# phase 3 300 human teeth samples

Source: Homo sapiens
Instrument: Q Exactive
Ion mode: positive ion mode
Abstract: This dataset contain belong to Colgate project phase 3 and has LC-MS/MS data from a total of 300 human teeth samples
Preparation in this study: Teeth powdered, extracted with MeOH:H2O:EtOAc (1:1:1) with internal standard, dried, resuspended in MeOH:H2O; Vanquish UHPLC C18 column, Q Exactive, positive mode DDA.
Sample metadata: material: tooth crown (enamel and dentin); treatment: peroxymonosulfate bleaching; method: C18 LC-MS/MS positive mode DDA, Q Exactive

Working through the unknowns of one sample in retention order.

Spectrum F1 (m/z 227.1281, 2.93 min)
[57.0340,11%](C3H5O+ loss of C9H14O3) [71.0495,11%](C4H7O+ loss of C8H12O3) [81.0701,13%](C6H9+ loss of C6H10O4) [97.0650,13%](C6H9O+ loss of C6H10O3) [99.0441,13%](C5H7O2+ loss of C7H12O2) [99.0805,20%](C6H11O+ loss of C6H8O3) [107.0858,16%](C8H11+ loss of C4H8O4) [109.0650,47%](C7H9O+ loss of C5H10O3) [109.1014,36%](C8H13+ loss of C4H6O4) [113.0599,23%](C6H9O2+ loss of C6H10O2) [121.1014,39%](C9H13+ loss of C3H6O4) [123.0807,100%] [125.0966,19%](C8H13O+ loss of C4H6O3) [127.0756,14%](C7H11O2+ loss of C5H8O2) [127.1118,10%](C8H15O+ loss of C4H4O3) [133.1014,10%](C10H13+ loss of C2H6O4) [135.0808,16%](C9H11O+ loss of C3H8O3) [139.1125,13%](C9H15O+ loss of C3H4O3) [145.1007,10%](C11H13+ loss of CH6O4) [149.0965,29%](C10H13O+ loss of C2H6O3) [151.1117,24%](C10H15O+ loss of C2H4O3) [163.1122,21%](C11H15O+ loss of CH2O2 + H2O) [167.1069,15%](C10H15O2+ loss of C2H4O2) [169.0863,40%](C9H13O3+ loss of C3H6O) [173.1326,13%] [191.1073,16%](C12H15O2+ loss of 2 H2O) [191.1433,9%] [209.1543,20%]
Interpretation: C12H19O4+; most likely C12H18O4 as [M+H]+. No structure assigned. Confidence 0.81.

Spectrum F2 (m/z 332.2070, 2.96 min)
[74.0967,5%] [97.0648,7%](C6H9O+) [99.0440,4%] [99.0810,4%] [101.0600,10%](C5H9O2+) [107.0859,3%] [109.0650,26%](C7H9O+) [110.0688,3%] [111.0443,6%](C6H7O2+) [111.0804,9%](C7H11O+) [113.0599,17%](C6H9O2+) [121.1018,7%](C9H13+) [123.0808,13%] [125.0962,6%](C8H13O+) [141.0915,4%](C8H13O2+ loss of C8H17NO4) [149.0601,100%](C9H9O2+ loss of C7H21NO4) [149.0965,4%] [150.0634,7%] [151.1119,6%](C10H15O+ loss of C6H15NO5) [153.0914,10%](C9H13O2+ loss of C7H17NO4) [169.0863,64%](C9H13O3+ loss of C7H17NO3) [169.1225,4%](C10H17O2+ loss of C6H13NO4) [170.0899,5%] [171.1016,6%](C9H15O3+ loss of C7H15NO3) [251.1637,6%]
Interpretation: C16H30NO6+; most likely C16H26O6 as [M+NH4]+. No structure assigned. A better scan would help confirm this. Confidence 0.82.

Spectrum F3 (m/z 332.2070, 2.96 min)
[69.0703,10%](C5H9+) [83.0495,8%](C5H7O+) [85.0286,31%](C4H5O2+) [93.0701,12%](C7H9+) [95.0493,10%](C6H7O+) [95.0856,20%](C7H11+) [97.0650,81%](C6H9O+) [99.0442,47%](C5H7O2+) [101.0597,37%](C5H9O2+) [109.0648,40%](C7H9O+) [109.1015,11%](C8H13+) [111.0444,12%](C6H7O2+) [111.0805,25%](C7H11O+) [113.0601,43%](C6H9O2+) [115.0756,100%](C6H11O2+) [121.1014,12%](C9H13+) [123.0808,29%] [125.0600,16%](C7H9O2+) [131.0706,12%](C6H11O3+) [137.0968,12%](C9H13O+ loss of C7H17NO5) [139.0757,27%](C8H11O2+ loss of C8H19NO4) [150.0635,16%] [153.0914,10%](C9H13O2+ loss of C7H17NO4) [169.0864,31%](C9H13O3+ loss of C7H17NO3) [170.0895,11%] [181.0860,10%](C10H13O3+ loss of C6H17NO3) [183.1012,14%](C10H15O3+ loss of C6H15NO3) [193.1232,10%]
Interpretation: C16H30NO6+; most likely C16H26O6 as [M+NH4]+. No structure assigned. Confidence 0.85.

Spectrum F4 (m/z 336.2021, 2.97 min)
[57.0340,7%](C3H5O+) [59.0497,9%](C3H7O+) [69.0702,6%](C5H9+) [70.9177,5%] [73.0650,10%](C4H9O+) [81.0701,9%](C6H9+) [83.0492,6%](C5H7O+) [85.0290,6%](C4H5O2+) [95.0856,19%](C7H11+) [97.0650,91%](C6H9O+) [99.0442,19%](C5H7O2+) [101.0599,72%](C5H9O2+) [107.8861,5%] [109.0650,33%](C7H9O+) [111.0440,16%](C6H7O2+) [111.0802,6%](C7H11O+) [113.0604,7%](C6H9O2+) [115.0757,84%](C6H11O2+) [121.1016,10%](C9H13+) [123.0807,100%] [125.0601,24%](C7H9O2+) [127.0761,7%](C7H11O2+) [130.0894,6%] [141.0917,8%](C8H13O2+ loss of C7H17NO5) [145.0507,8%](C6H9O4+ loss of C9H21NO3) [169.0860,21%](C9H13O3+ loss of C6H17NO4)
Interpretation: C15H30NO7+; most likely C15H26O7 as [M+NH4]+. No structure assigned. Confidence 0.88.

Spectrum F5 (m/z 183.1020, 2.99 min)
[72.0809,5%] [72.9375,8%] [81.0700,9%](C6H9+ loss of C4H6O3) [95.0855,32%](C7H11+ loss of C3H4O3) [97.0651,5%](C6H9O+ loss of C4H6O2) [97.9692,5%] [101.9501,21%] [107.0858,20%](C8H11+ loss of C2H4O3) [109.0650,5%](C7H9O+ loss of C3H6O2) [109.1015,7%](C8H13+ loss of C2H2O3) [113.0600,13%](C6H9O2+ loss of C4H6O) [113.9640,90%] [119.0859,13%](C9H11+ loss of CH2O2 + H2O) [119.9605,5%] [121.1017,10%](C9H13+ loss of CH2O3) [123.0807,100%] [123.1171,32%] [124.0844,15%] [125.0598,7%](C7H9O2+ loss of C3H6O) [125.0965,9%](C8H13O+ loss of C2H2O2) [131.9744,11%] [137.0970,16%](C9H13O+ loss of CH2O2) [141.9592,26%] [147.0809,9%](C10H11O+ loss of 2 H2O) [159.9696,12%] [165.0913,14%](C10H13O2+ loss of H2O) [165.1275,5%] [183.1029,7%](C10H15O3+ precursor)
Interpretation: C10H15O3+; most likely C10H14O3 as [M+H]+. No structure assigned. Confidence 0.81.

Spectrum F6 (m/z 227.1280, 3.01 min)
[81.0702,18%](C6H9+ loss of C6H10O4) [85.0286,6%](C4H5O2+ loss of C8H14O2) [85.0651,9%](C5H9O+ loss of C7H10O3) [95.0857,7%](C7H11+ loss of C5H8O4) [97.0648,5%](C6H9O+ loss of C6H10O3) [107.0858,17%](C8H11+ loss of C4H8O4) [109.0651,100%](C7H9O+ loss of C5H10O3) [109.1016,6%](C8H13+ loss of C4H6O4) [110.0685,5%] [111.0443,10%](C6H7O2+ loss of C6H12O2) [111.0808,5%](C7H11O+ loss of C5H8O3) [113.0601,8%](C6H9O2+ loss of C6H10O2) [119.0860,4%](C9H11+ loss of C3H8O4) [123.0809,29%] [123.1172,18%](C9H15+ loss of C3H4O4) [124.0840,5%] [127.0757,8%](C7H11O2+ loss of C5H8O2) [135.0808,22%](C9H11O+ loss of C3H8O3) [141.0916,9%](C8H13O2+ loss of C4H6O2) [147.1177,12%](C11H15+ loss of CH4O4) [151.1123,11%](C10H15O+ loss of C2H4O3) [153.0548,5%](C8H9O3+ loss of C4H10O) [153.0914,6%](C9H13O2+ loss of C3H6O2) [155.0705,5%](C8H11O3+ loss of C4H8O) [165.1277,6%](C11H17O+ loss of CH2O3) [169.0862,32%](C9H13O3+ loss of C3H6O) [175.1124,13%] [193.1235,14%]
Interpretation: C12H19O4+; most likely C12H18O4 as [M+H]+. No structure assigned. Confidence 0.87.

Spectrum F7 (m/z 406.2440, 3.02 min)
[59.0496,15%](C3H7O+) [69.0703,10%](C5H9+) [71.0495,17%](C4H7O+) [81.0701,15%](C6H9+) [83.0495,17%](C5H7O+) [85.0285,12%](C4H5O2+) [85.0650,9%](C5H9O+) [93.0698,12%](C7H9+) [95.0491,26%](C6H7O+) [95.0856,22%](C7H11+) [97.0650,100%](C6H9O+) [99.0441,54%](C5H7O2+) [101.0600,44%](C5H9O2+) [107.0857,10%](C8H11+) [109.0651,26%](C7H9O+) [111.0444,10%](C6H7O2+) [111.0806,21%](C7H11O+) [113.0598,23%](C6H9O2+) [115.0756,47%](C6H11O2+) [121.1015,11%](C9H13+) [123.0807,51%] [125.0601,17%](C7H9O2+) [127.0760,12%](C7H11O2+) [131.0709,15%](C6H11O3+) [137.0967,21%](C9H13O+) [139.0762,20%](C8H11O2+) [169.0861,28%](C9H13O3+) [179.1067,13%](C11H15O2+)
Interpretation: C19H36NO8+; most likely C19H32O8 as [M+NH4]+. No structure assigned. Confidence 0.89.

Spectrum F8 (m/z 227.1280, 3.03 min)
[81.0701,17%](C6H9+ loss of C6H10O4) [85.0286,5%](C4H5O2+ loss of C8H14O2) [85.0650,6%](C5H9O+ loss of C7H10O3) [95.0490,4%](C6H7O+ loss of C6H12O3) [95.0856,7%](C7H11+ loss of C5H8O4) [97.0649,5%](C6H9O+ loss of C6H10O3) [107.0858,17%](C8H11+ loss of C4H8O4) [109.0651,100%](C7H9O+ loss of C5H10O3) [109.1015,5%](C8H13+ loss of C4H6O4) [111.0443,8%](C6H7O2+ loss of C6H12O2) [111.0806,7%](C7H11O+ loss of C5H8O3) [113.0598,9%](C6H9O2+ loss of C6H10O2) [123.0807,23%] [123.1171,20%](C9H15+ loss of C3H4O4) [125.0963,7%](C8H13O+ loss of C4H6O3) [127.0759,7%](C7H11O2+ loss of C5H8O2) [135.0808,25%](C9H11O+ loss of C3H8O3) [141.0918,5%](C8H13O2+ loss of C4H6O2) [147.1168,11%](C11H15+ loss of CH4O4) [151.0756,5%](C9H11O2+ loss of C3H8O2) [151.1116,10%](C10H15O+ loss of C2H4O3) [153.0914,5%](C9H13O2+ loss of C3H6O2) [155.0705,6%](C8H11O3+ loss of C4H8O) [165.0912,5%](C10H13O2+ loss of C2H6O2) [165.1279,8%](C11H17O+ loss of CH2O3) [169.0861,27%](C9H13O3+ loss of C3H6O) [175.1126,12%] [193.1230,16%]
Interpretation: C12H19O4+; most likely C12H18O4 as [M+H]+. No structure assigned. Confidence 0.87.

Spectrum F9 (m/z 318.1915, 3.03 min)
[69.9900,8%] [83.0493,14%](C5H7O+) [85.0285,11%](C4H5O2+) [95.0856,14%](C7H11+) [97.0649,100%](C6H9O+) [99.0442,44%](C5H7O2+) [99.0807,21%](C6H11O+) [101.0600,42%](C5H9O2+) [107.0859,10%](C8H11+) [109.0650,38%](C7H9O+) [111.0444,21%](C6H7O2+) [111.0805,26%](C7H11O+) [113.0600,31%](C6H9O2+) [115.0755,47%](C6H11O2+) [121.1008,13%](C9H13+ loss of C6H15NO6) [123.0809,39%] [125.0601,34%](C7H9O2+ loss of C8H19NO4) [125.0964,16%](C8H13O+ loss of C7H15NO5) [127.0755,18%](C7H11O2+ loss of C8H17NO4) [137.0965,8%](C9H13O+ loss of C6H15NO5) [139.0759,17%](C8H11O2+ loss of C7H17NO4) [139.1120,9%](C9H15O+ loss of C6H13NO5) [141.0917,9%](C8H13O2+ loss of C7H15NO4) [165.0912,15%](C10H13O2+ loss of C5H15NO4) [167.1067,11%](C10H15O2+ loss of C5H13NO4) [169.0859,23%](C9H13O3+ loss of C6H15NO3) [183.1019,16%](C10H15O3+ loss of C5H13NO3) [193.1203,9%]
Interpretation: C15H28NO6+; most likely C15H24O6 as [M+NH4]+. No structure assigned. Confidence 0.90.

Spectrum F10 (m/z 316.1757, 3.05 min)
[74.0968,16%] [97.0651,38%](C6H9O+) [99.0441,22%](C5H7O2+) [101.0599,17%](C5H9O2+) [109.0651,29%](C7H9O+) [111.0442,23%](C6H7O2+) [111.0806,15%](C7H11O+) [113.0600,29%](C6H9O2+) [115.0754,15%](C6H11O2+) [123.0806,28%] [125.0601,17%](C7H9O2+ loss of C8H17NO4) [133.1018,12%](C10H13+ loss of C5H13NO6) [139.0759,12%](C8H11O2+ loss of C7H15NO4) [149.0601,100%](C9H9O2+ loss of C6H17NO4) [150.0634,24%] [151.0757,12%](C9H11O2+ loss of C6H15NO4) [153.0553,11%](C8H9O3+ loss of C7H17NO3) [153.0912,10%](C9H13O2+ loss of C6H13NO4) [155.0703,25%](C8H11O3+ loss of C7H15NO3) [169.0865,18%](C9H13O3+ loss of C6H13NO3) [175.1120,15%](C12H15O+ loss of C3H11NO5) [183.1016,14%](C10H15O3+ loss of C5H11NO3) [193.1231,15%](C12H17O2+ loss of C3H9NO4) [217.1227,12%](C14H17O2+ loss of CH9NO4) [235.1334,16%](C14H19O3+ loss of CH7NO3) [253.1439,16%](C14H21O4+ loss of CH5NO2) [263.1285,22%](C15H19O4+ loss of 2 H2O + NH3) [281.1374,17%]
Interpretation: C15H26NO6+; most likely C15H22O6 as [M+NH4]+. No structure assigned. Confidence 0.88.

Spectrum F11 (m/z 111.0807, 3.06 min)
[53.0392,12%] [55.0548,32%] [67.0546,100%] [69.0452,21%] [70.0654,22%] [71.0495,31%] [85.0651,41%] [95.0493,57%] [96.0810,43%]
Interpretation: Small ions: 95.0493 C6H7O+, 85.0651 C5H9O+, 71.0495 C4H7O+, 70.0654 C4H8N+, 69.0452 C3H5N2+, 67.0546 C5H7+, 55.0548 C4H7+, 53.0392 C4H5+. Often a marker: 70.0654 (proline immonium); isomers are possible.

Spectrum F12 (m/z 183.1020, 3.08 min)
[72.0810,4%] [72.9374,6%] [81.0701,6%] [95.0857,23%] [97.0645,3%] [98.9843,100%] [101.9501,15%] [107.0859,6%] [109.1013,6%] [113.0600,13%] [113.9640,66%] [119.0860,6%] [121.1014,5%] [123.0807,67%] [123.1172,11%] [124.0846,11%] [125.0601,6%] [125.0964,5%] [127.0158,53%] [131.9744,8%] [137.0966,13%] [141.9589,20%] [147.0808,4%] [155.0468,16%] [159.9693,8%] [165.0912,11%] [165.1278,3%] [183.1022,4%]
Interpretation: C10H15O3+; most likely C10H14O3 as [M+H]+. No structure assigned. Much of the strong signal is not assigned to this ion.

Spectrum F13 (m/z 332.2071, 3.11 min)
[74.0967,5%] [95.0854,6%](C7H11+) [97.0649,10%](C6H9O+) [99.0441,12%](C5H7O2+) [101.0598,17%](C5H9O2+) [105.0334,5%](C7H5O+) [109.0653,23%](C7H9O+) [111.0445,15%](C6H7O2+) [111.0806,4%] [113.0601,8%](C6H9O2+) [115.0760,7%](C6H11O2+) [121.1020,7%](C9H13+) [123.0808,13%] [127.0755,5%](C7H11O2+) [139.1124,7%](C9H15O+ loss of C7H15NO5) [141.0912,8%](C8H13O2+ loss of C8H17NO4) [149.0601,100%](C9H9O2+ loss of C7H21NO4) [150.0633,6%] [153.0913,5%](C9H13O2+ loss of C7H17NO4) [167.1070,22%](C10H15O2+ loss of C6H15NO4) [169.0862,61%](C9H13O3+ loss of C7H17NO3) [173.0967,4%](C12H13O+ loss of C4H17NO5) [191.1073,13%] [209.1174,11%] [219.1021,5%](C13H15O3+ loss of C3H15NO3) [227.1270,7%] [237.1123,9%](C13H17O4+ loss of C3H13NO2) [255.1223,8%]
Interpretation: C16H30NO6+; most likely C16H26O6 as [M+NH4]+. No structure assigned. A better scan would help confirm this. Confidence 0.82.

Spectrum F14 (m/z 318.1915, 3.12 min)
[59.0497,9%](C3H7O+) [71.0496,6%](C4H7O+) [81.0703,6%](C6H9+) [83.0494,6%](C5H7O+) [94.0165,6%] [95.0857,14%](C7H11+) [97.0650,100%](C6H9O+) [99.0443,14%](C5H7O2+) [99.0804,6%](C6H11O+) [101.0600,17%](C5H9O2+) [109.0649,18%](C7H9O+) [111.0443,8%](C6H7O2+) [111.0808,11%](C7H11O+) [113.0598,23%](C6H9O2+) [115.0757,31%](C6H11O2+) [121.1016,11%](C9H13+ loss of C6H15NO6) [123.0804,23%] [125.0601,31%](C7H9O2+ loss of C8H19NO4) [127.0757,13%](C7H11O2+ loss of C8H17NO4) [137.0966,10%](C9H13O+ loss of C6H15NO5) [139.0760,12%](C8H11O2+ loss of C7H17NO4) [143.0704,8%](C7H11O3+ loss of C8H17NO3) [153.0909,7%](C9H13O2+ loss of C6H15NO4) [157.0863,6%](C8H13O3+ loss of C7H15NO3) [167.1065,5%](C10H15O2+ loss of C5H13NO4) [169.0862,11%](C9H13O3+ loss of C6H15NO3) [183.1022,24%](C10H15O3+ loss of C5H13NO3) [240.8641,5%]
Interpretation: C15H28NO6+; most likely C15H24O6 as [M+NH4]+. No structure assigned. Confidence 0.85.
Chance of each structure for C15H24O6 [M+NH4]+: CC=COC1C(C2COC(C)(C)O2)OC2OC(C)(C)OC21, p=11%; none of these, p=89%

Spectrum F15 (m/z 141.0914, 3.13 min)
[56.9427,16%] [67.0547,10%](C5H7+ loss of C3H6O2) [71.0498,5%](C4H7O+ loss of C4H6O) [72.9375,16%] [83.0495,6%](C5H7O+ loss of C3H6O) [85.0287,29%](C4H5O2+ loss of C4H8) [90.9478,6%] [95.0856,51%](C7H11+ loss of CH2O2) [95.9670,6%] [99.0442,7%](C5H7O2+ loss of C3H6) [99.0807,21%](C6H11O+ loss of C2H2O) [100.0509,6%] [113.9640,100%] [123.0809,38%] [131.9747,10%] [141.0914,25%](C8H13O2+ precursor)
Interpretation: C8H13O2+; most likely C8H12O2 as [M+H]+. No structure assigned. Confidence 0.89.
Chance of each structure for C8H12O2 [M+H]+: 6-methylhept-5-ene-2,4-dione, CC(=O)CC(=O)C=C(C)C, p=19%; Dimedone, CC1(C)CC(=O)CC(=O)C1, p=10%; 2,2,6-trimethyl-3H-pyran-4-one, CC1=CC(=O)CC(C)(C)O1, p=7%; none of these, p=64%
